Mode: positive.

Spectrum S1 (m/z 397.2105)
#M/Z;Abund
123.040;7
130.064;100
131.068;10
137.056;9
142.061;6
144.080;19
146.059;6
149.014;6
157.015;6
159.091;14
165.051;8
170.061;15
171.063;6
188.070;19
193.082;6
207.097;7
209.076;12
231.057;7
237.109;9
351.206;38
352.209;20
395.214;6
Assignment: Ion formula probably C23H29N2O4+. RT 6.3 min.
Assigned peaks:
  m/z 123.040 C2H7N2O4+
  m/z 130.064 C9H8N+
  m/z 137.056 C3H9N2O4+
  m/z 144.080 C10H10N+
  m/z 146.059 C9H8NO+
  m/z 159.091 C10H11N2+
  m/z 188.070 C11H10NO2+
  m/z 351.206 C22H27N2O2+ loss of CH2O2
Structure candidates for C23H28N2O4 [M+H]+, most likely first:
  CCC=CCC1C(=O)CCC1CC(=O)NC(Cc1c[nH]c2ccccc12)C(=O)O (0.40)
  not listed (0.60)

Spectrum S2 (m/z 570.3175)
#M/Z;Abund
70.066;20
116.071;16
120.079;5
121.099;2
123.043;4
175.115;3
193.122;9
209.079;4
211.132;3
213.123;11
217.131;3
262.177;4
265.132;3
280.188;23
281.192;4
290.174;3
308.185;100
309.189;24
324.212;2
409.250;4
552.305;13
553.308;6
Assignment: Ranked ion formulas (unconfirmed): C31H44N3O7+ (90% of fragment height). Precursor loses H2O to 552.305. Fragments with one fitting formula: 116.071 C5H10NO2+, 70.066 C4H8N+. RT 5.7 min.

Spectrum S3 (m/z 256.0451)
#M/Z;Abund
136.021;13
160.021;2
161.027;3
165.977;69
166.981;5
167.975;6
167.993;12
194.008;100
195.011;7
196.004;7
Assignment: Likely 2-[2-(1,3-benzothiazol-2-ylsulfanyl)ethoxy]ethanol, OCCOCCSc1nc2ccccc2s1 (C11H13NO2S2, [M+H]+). Likely class: Benzothiazoles. RT 4.5 min.
Assigned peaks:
  m/z 136.021 C7H6NS+ (*c1nc2ccccc2s1)
  m/z 165.977 C7H4NS2+ (*Sc1nc2ccccc2s1)
  m/z 167.993 C7H6NS2+ (*Sc1nc2ccccc2s1)
  m/z 194.008 C9H8NS2+ (*CCSc1nc2ccccc2s1)
Structure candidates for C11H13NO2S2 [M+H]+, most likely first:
  2-[2-(1,3-benzothiazol-2-ylsulfanyl)ethoxy]ethanol, OCCOCCSc1nc2ccccc2s1 (0.79)
  not listed (0.21)

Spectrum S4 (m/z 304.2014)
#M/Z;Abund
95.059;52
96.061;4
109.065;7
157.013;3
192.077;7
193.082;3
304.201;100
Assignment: Ion C17H26N3O2+, likely [M+H]+ of C17H25N3O2; structure open. RT 4.5 min.
Assigned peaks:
  m/z 95.059 C5H7N2+
  m/z 109.065 C7H9O+ loss of C10H17N3O
  m/z 304.201 precursor

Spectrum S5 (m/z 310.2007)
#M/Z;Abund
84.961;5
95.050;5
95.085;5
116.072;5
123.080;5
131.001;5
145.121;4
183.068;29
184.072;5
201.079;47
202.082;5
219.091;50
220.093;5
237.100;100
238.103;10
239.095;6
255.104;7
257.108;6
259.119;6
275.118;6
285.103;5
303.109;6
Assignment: Ion formula probably C17H28NO4+. This ion alone may not settle the call. Some main peaks are unassigned, so the spectrum may be mixed. RT 5.1 min.

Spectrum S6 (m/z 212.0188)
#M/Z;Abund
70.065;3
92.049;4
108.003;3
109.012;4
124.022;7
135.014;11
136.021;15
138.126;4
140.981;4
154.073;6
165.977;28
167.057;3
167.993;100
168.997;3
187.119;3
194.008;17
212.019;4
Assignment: Likely 2-(1,3-benzothiazol-2-ylsulfanyl)ethanol, OCCSc1nc2ccccc2s1 (C9H9NOS2, [M+H]+). Likely class: Benzothiazoles. RT 4.9 min.
Assigned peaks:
  m/z 124.022 C6H6NS+ loss of C3H4OS
  m/z 135.014 C7H5NS+•
  m/z 136.021 C7H6NS+ (*c1nc2ccccc2s1)
  m/z 165.977 C7H4NS2+ loss of C2H6O
  m/z 167.993 C7H6NS2+ loss of C2H4O
  m/z 194.008 C9H8NS2+ loss of H2O
  m/z 212.019 precursor
Structure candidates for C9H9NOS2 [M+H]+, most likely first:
  2-(1,3-benzothiazol-2-ylsulfanyl)ethanol, OCCSc1nc2ccccc2s1 (0.72)
  1-(1,3-benzothiazol-2-ylsulfanyl)ethanol, CC(O)Sc1nc2ccccc2s1 (0.03)
  2-(2,1-benzothiazol-3-ylsulfanyl)ethanol, OCCSc1snc2ccccc12 (0.03)
  not listed (0.22)

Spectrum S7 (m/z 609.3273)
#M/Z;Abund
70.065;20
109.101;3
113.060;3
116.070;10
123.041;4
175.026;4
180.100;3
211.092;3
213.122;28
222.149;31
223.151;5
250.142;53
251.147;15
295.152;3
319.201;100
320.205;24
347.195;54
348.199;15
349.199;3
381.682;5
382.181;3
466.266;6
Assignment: Fragments with one fitting formula: 116.070 C5H10NO2+, 70.065 C4H8N+. RT 5.9 min.

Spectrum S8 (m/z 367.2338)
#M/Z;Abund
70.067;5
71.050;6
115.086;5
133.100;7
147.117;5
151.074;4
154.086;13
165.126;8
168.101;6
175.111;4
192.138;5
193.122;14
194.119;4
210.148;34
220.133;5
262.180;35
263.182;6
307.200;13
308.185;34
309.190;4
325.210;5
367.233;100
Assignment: Ranked ion formulas (unconfirmed): C18H31N4O4+ (93% of fragment height). Top candidate: [M+H]+ of C18H30N4O4. Assuming C18H31N4O4+: assigned ions: 325.210 C17H29N2O4+, 308.185 C17H26NO4+, 307.200 C17H27N2O3+, 262.180 C16H24NO2+, 220.133 C13H18NO2+, 210.148 C12H20NO2+, 193.122 C12H17O2+, 192.138 C12H18NO+, 175.111 C12H15O+, 168.101 C9H14NO2+, 165.126 C11H17O+, 154.086 C8H12NO2+, 151.074 C9H11O2+, 147.117 C11H15+, 133.100 C10H13+, 115.086 C5H11N2O+, 71.050 C4H7O+. RT 4.4 min.

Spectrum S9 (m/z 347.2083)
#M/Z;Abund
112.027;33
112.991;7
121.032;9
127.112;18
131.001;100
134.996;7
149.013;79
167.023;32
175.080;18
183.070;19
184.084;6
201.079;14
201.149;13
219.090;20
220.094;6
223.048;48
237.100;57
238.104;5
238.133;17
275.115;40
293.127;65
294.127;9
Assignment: Precursor loses C6H10O4 to 201.149. Fragments with one fitting formula: 127.112 C8H15O+. RT 4.7 min.

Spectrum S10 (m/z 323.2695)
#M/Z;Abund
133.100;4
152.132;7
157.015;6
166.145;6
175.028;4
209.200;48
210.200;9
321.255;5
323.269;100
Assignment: Ion formula probably C19H35N2O2+. This scan alone may not settle the call. RT 4.9 min.
Assigned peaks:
  m/z 133.100 C10H13+ loss of C9H22N2O2
  m/z 209.200 C13H25N2+ loss of C6H10O2
  m/z 323.269 precursor

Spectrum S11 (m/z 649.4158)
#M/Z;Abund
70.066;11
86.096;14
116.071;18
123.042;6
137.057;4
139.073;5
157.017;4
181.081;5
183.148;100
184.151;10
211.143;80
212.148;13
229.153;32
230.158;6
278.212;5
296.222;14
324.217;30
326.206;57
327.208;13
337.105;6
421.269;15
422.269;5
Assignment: Fragments with one fitting formula: 116.071 C5H10NO2+, 86.096 C5H12N+, 70.066 C4H8N+. RT 6.2 min.

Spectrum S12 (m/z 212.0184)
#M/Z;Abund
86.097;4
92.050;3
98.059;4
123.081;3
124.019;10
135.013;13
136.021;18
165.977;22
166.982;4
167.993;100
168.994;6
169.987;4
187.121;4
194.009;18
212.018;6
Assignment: Likely 2-(1,3-benzothiazol-2-ylsulfanyl)ethanol, OCCSc1nc2ccccc2s1 (C9H9NOS2, [M+H]+). RT 5.5 min.
Assigned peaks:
  m/z 135.013 C7H5NS+•
  m/z 136.021 C7H6NS+ (*c1nc2ccccc2s1)
  m/z 165.977 C7H4NS2+ loss of C2H6O
  m/z 167.993 C7H6NS2+ loss of C2H4O
  m/z 194.009 C9H8NS2+ loss of H2O
  m/z 212.018 precursor
Structure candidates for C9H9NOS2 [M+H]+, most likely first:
  2-(1,3-benzothiazol-2-ylsulfanyl)ethanol, OCCSc1nc2ccccc2s1 (0.72)
  1-(1,3-benzothiazol-2-ylsulfanyl)ethanol, CC(O)Sc1nc2ccccc2s1 (0.03)
  2-(2,1-benzothiazol-3-ylsulfanyl)ethanol, OCCSc1snc2ccccc12 (0.03)
  not listed (0.22)

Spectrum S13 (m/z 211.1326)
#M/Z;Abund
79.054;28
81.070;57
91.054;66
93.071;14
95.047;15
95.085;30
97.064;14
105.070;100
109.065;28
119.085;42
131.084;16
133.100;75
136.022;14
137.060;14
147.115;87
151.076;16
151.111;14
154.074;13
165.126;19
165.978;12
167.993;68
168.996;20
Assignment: Precursor loses CH2O2 to 165.126, C2H4O2 to 151.111, CH2O2 + H2O to 147.115. Fragments with one fitting formula: 147.115 C11H15+, 133.100 C10H13+, 119.085 C9H11+, 109.065 C7H9O+, 105.070 C8H9+, 95.085 C7H11+, 91.054 C7H7+, 81.070 C6H9+, 79.054 C6H7+. RT 5.2 min.

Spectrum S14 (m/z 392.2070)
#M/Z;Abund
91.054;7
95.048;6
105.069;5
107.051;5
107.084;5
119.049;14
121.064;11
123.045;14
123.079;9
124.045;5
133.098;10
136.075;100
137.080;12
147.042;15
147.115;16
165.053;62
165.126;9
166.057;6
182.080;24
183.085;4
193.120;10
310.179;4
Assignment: Ion C21H30NO6+, likely [M+H]+ of C21H29NO6; structure open. RT 5.0 min.
Assigned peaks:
  m/z 91.054 C7H7+
  m/z 95.048 C6H7O+
  m/z 105.069 C8H9+
  m/z 119.049 C8H7O+
  m/z 121.064 C8H9O+
  m/z 136.075 C8H10NO+
  m/z 165.126 C11H17O+
  m/z 182.080 C9H12NO3+
  m/z 193.120 C12H17O2+ loss of C9H13NO4
  m/z 310.179 C20H24NO2+ loss of CH6O4

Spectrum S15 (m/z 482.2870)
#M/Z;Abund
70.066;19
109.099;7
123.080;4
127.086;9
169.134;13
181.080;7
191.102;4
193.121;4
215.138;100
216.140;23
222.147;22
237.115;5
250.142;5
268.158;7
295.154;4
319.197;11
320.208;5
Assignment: Fragments with one fitting formula: 127.086 C6H11N2O+, 70.066 C4H8N+. RT 5.0 min.

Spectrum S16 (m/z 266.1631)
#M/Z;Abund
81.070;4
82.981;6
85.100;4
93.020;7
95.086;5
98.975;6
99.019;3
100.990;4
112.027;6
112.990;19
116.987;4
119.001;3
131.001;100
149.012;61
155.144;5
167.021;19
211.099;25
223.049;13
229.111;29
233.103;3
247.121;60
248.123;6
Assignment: Reads as calcium adduct ion (CaC10H28NO4+). RT 5.6 min.

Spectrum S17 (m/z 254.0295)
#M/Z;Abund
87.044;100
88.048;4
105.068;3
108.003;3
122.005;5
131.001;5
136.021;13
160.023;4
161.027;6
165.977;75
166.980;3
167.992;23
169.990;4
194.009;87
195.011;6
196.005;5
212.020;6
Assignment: Tentatively 2-(1,3-benzothiazol-2-ylsulfanyl)ethyl acetate, CC(=O)OCCSc1nc2ccccc2s1 (C11H11NO2S2, [M+H]+). RT 5.5 min.
Assigned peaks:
  m/z 87.044 C4H7O2+ loss of C7H5NS2
  m/z 122.005 C6H4NS+ loss of C5H8O2S
  m/z 136.021 C7H6NS+ loss of C4H6O2S
  m/z 165.977 C7H4NS2+ loss of C4H8O2
  m/z 167.992 C7H6NS2+ loss of C4H6O2
  m/z 194.009 C9H8NS2+ loss of C2H4O2
  m/z 212.020 C9H10NOS2+ loss of C2H2O
Structure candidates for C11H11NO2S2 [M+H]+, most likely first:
  2-(1,3-benzothiazol-2-ylsulfanyl)ethyl acetate, CC(=O)OCCSc1nc2ccccc2s1 (0.69)
  not listed (0.31)

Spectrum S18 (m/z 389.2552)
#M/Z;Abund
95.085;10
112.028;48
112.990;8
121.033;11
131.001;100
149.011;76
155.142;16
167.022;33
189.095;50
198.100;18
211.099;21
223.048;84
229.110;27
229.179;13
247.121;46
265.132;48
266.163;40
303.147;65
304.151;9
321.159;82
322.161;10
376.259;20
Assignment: Fragments with one fitting formula: 95.085 C7H11+. RT 5.6 min.

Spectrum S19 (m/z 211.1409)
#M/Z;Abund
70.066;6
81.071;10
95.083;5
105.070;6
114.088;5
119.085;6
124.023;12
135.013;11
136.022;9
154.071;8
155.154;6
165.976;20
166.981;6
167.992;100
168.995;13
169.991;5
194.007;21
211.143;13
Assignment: Fragments with one fitting formula: 155.154 C9H19N2+, 70.066 C4H8N+. RT 4.7 min.

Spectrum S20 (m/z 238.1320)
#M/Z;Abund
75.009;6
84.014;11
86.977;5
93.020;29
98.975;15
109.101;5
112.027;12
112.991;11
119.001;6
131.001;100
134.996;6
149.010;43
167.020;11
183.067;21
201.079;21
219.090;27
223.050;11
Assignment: Reads as calcium adduct ion (CaC8H24NO4+). RT 4.6 min.

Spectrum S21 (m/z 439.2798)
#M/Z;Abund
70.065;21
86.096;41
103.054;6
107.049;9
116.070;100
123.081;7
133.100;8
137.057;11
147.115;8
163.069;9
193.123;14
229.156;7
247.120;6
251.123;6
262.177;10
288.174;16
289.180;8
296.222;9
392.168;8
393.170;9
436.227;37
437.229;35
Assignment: Ion formula probably C23H39N2O6+. RT 5.7 min.
Assigned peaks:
  m/z 70.065 C4H8N+
  m/z 86.096 C5H12N+
  m/z 103.054 C8H7+
  m/z 107.049 C7H7O+
  m/z 116.070 C5H10NO2+
  m/z 123.081 C8H11O+
  m/z 133.100 C10H13+
  m/z 147.115 C11H15+
  m/z 251.123 C9H19N2O6+ loss of C14H20
  m/z 289.180 C18H25O3+ loss of C5H14N2O3
  m/z 296.222 C17H30NO3+ loss of C6H9NO3

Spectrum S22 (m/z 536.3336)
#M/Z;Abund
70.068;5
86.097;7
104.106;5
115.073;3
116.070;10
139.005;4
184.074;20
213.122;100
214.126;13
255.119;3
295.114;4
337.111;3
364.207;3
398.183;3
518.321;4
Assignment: Ion formula probably C28H46N3O7+. RT 5.3 min.
Assigned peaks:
  m/z 86.097 C5H12N+
  m/z 104.106 C5H14NO+
  m/z 116.070 C5H10NO2+
  m/z 184.074 C12H10NO+
  m/z 213.122 C10H17N2O3+
  m/z 518.321 C28H44N3O6+ loss of H2O

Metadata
Sample origin: Homo sapiens
Mass spectrometer: maXis
Material: milk feed
Clinical group: preterm infant
Method: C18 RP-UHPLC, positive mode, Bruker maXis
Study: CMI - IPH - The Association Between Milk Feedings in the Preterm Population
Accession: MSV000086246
